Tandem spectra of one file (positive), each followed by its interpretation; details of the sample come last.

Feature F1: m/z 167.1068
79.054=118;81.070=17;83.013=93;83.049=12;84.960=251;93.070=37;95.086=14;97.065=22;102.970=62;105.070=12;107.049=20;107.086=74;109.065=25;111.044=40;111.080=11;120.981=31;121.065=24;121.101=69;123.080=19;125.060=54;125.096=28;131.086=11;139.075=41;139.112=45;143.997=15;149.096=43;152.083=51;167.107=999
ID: Losses from the precursor: CO to 139.112, C3H6 to 125.060, CH2O2 to 121.101, C2H4O2 to 107.086. Composition C10H15O2+; not identified further. Estimated probability 1.00. Elutes at 338 s.

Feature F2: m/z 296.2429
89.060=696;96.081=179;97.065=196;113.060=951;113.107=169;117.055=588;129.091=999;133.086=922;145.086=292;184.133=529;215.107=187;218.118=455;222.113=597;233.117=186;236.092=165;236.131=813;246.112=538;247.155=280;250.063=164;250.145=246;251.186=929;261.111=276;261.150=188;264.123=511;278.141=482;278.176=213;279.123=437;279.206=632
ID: Losses from the precursor: C2H7N to 251.186. By mass alone: 113.107 C6H13N2+, 96.081 C6H10N+, 89.060 C4H9O2+. No confident formula. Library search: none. Elutes at 339 s.

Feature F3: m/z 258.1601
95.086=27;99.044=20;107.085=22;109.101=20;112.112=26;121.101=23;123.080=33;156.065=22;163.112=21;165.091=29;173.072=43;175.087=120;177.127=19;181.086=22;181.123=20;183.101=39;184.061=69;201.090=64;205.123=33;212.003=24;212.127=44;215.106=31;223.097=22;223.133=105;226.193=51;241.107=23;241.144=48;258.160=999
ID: Tentative composition C15H20N3O+. This scan alone may not settle the call. Elutes at 340 s.

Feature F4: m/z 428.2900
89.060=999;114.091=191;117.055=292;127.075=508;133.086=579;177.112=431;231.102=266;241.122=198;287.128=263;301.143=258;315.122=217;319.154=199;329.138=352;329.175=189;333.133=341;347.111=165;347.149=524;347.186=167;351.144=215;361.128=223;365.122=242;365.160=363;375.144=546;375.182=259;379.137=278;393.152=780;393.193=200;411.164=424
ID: By mass alone: 133.086 C6H13O3+, 127.075 C7H11O2+, 89.060 C4H9O2+. No confident formula. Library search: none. Elutes at 340 s.

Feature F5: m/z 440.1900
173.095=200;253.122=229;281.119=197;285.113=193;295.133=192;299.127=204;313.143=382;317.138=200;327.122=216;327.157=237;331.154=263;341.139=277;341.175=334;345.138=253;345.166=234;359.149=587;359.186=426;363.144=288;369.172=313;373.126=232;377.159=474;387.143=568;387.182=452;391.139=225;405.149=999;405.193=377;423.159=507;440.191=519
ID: Tentative composition C21H30NO9+. This scan alone may not settle the call. Estimated probability 0.74. Elutes at 343 s.

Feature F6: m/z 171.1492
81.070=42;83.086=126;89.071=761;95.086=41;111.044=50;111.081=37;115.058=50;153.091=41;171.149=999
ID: C9H19N2O+; most likely C9H18N2O as [M+H]+. No structure assigned. Estimated probability 0.89. Elutes at 343 s.
Ranked candidates for C9H18N2O [M+H]+: 3-Cyclohexyl-1,1-dimethylurea, CN(C)C(=O)NC1CCCCC1 (0.14) | 1-Cyclohexyl-3-ethylurea, CCNC(=O)NC1CCCCC1 (0.05) | something else (0.81)

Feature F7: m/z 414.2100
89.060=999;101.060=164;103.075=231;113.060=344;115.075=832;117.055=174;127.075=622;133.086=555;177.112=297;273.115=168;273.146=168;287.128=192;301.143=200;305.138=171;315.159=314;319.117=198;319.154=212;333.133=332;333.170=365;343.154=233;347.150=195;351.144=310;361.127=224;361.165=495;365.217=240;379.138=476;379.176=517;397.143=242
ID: By mass alone: 127.075 C7H11O2+, 115.075 C6H11O2+, 89.060 C4H9O2+. No confident formula. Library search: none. Elutes at 343 s.

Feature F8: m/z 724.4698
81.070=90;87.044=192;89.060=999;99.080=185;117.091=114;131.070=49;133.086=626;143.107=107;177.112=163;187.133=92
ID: Tentative composition C32H70NO16+. Estimated probability 0.59. Elutes at 344 s.
Ranked candidates for C32H66O16 [M+NH4]+: OCCOCCOCCOCCOCCOCCOCCOCCCCOCCOCCOCCOCCOCCOCCOCCO (in silico) (0.11) | CCOCCOCCOCCOCCOCCOCCOCCOCCOCCOCCOCCOCCOCCOCCOCCO (0.04) | something else (0.85)

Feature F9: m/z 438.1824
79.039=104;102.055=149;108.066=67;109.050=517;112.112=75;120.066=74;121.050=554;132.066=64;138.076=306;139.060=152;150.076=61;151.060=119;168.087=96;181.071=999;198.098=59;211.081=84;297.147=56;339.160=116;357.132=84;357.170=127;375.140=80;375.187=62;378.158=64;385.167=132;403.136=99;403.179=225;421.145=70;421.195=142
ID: By mass alone: 121.050 C4H9O4+, 109.050 C3H9O4+, 102.055 C4H8NO2+. No confident formula. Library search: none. Elutes at 345 s.

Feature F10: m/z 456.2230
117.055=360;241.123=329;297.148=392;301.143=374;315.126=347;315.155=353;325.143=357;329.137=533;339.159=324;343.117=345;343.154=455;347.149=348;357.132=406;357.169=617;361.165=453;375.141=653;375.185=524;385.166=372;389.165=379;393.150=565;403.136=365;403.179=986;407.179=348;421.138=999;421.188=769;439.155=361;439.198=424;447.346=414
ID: Composition C22H34NO9+; not identified further. This scan alone may not settle the call. Elutes at 345 s.

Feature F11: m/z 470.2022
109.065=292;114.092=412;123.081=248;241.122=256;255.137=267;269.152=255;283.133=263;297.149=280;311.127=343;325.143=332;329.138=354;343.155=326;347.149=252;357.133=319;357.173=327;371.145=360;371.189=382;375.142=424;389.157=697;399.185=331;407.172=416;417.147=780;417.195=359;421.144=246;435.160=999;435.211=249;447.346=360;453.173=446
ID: Composition C22H32NO10+; not identified further. Elutes at 345 s.

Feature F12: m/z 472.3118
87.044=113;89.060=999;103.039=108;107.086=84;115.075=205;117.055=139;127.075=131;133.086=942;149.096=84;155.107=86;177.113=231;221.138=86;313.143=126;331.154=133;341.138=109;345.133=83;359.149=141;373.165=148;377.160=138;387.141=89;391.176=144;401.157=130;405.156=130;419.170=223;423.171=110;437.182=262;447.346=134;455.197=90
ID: Tentative composition C21H46NO10+. The call may need more than this one scan. Estimated probability 0.75. Elutes at 348 s.

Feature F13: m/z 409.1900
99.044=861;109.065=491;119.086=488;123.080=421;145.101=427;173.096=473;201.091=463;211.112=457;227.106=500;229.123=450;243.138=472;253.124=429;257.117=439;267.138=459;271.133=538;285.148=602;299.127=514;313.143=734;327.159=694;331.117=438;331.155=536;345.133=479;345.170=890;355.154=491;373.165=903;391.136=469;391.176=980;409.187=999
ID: Likely calcium adduct ion: CaC17H36NO5Cl+. This scan alone may not settle the call. Estimated probability 0.69. Elutes at 349 s.

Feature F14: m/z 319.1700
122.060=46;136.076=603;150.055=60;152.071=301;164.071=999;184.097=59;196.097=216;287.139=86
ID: No confident formula. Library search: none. Elutes at 352 s.

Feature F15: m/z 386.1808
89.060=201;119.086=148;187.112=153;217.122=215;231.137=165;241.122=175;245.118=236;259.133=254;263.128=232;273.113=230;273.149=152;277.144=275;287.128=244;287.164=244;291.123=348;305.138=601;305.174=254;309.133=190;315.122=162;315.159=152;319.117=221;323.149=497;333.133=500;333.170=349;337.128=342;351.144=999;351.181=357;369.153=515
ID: Losses from the precursor: NH3 to 369.153, H2O + NH3 to 351.144. By mass alone: 119.086 C9H11+, 89.060 C4H9O2+. No confident formula. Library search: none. Elutes at 353 s.

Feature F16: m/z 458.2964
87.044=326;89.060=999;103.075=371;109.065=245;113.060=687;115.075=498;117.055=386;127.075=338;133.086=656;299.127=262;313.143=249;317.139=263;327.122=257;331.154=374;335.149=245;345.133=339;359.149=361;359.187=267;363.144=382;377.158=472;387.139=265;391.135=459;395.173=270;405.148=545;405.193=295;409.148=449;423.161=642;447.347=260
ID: Tentative composition C20H44NO10+. This scan alone may not settle the call. Much of the strong signal is not assigned to this ion. Elutes at 354 s.

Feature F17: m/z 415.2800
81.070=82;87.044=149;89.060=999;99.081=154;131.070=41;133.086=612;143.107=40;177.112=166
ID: By mass alone: 133.086 C6H13O3+, 99.081 C6H11O+, 89.060 C4H9O2+. Ranked ion formulas (unconfirmed): C21H39N2O6+ (79% of fragment height). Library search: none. Elutes at 354 s.

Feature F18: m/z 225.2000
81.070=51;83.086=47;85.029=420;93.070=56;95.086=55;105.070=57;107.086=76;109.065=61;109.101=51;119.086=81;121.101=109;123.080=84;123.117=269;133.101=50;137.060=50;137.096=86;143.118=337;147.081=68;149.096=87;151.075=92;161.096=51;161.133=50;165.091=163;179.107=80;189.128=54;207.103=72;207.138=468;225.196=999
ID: No confident formula. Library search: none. Elutes at 355 s.

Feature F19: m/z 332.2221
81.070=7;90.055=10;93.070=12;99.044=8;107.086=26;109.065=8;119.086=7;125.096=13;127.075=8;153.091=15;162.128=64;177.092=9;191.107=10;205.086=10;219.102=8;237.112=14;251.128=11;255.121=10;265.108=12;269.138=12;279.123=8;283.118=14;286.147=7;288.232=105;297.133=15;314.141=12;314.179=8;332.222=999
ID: Losses from the precursor: CO2 to 288.232. Composition C20H30NO3+; not identified further. This scan alone may not settle the call. Estimated probability 0.95. Elutes at 356 s.

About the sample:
Source given for the study: environmental samples
MS platform: Q Exactive
Material: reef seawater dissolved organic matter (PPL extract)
Extract: solid-phase extraction (PPL)
Setting: coral reef, Moorea
Title: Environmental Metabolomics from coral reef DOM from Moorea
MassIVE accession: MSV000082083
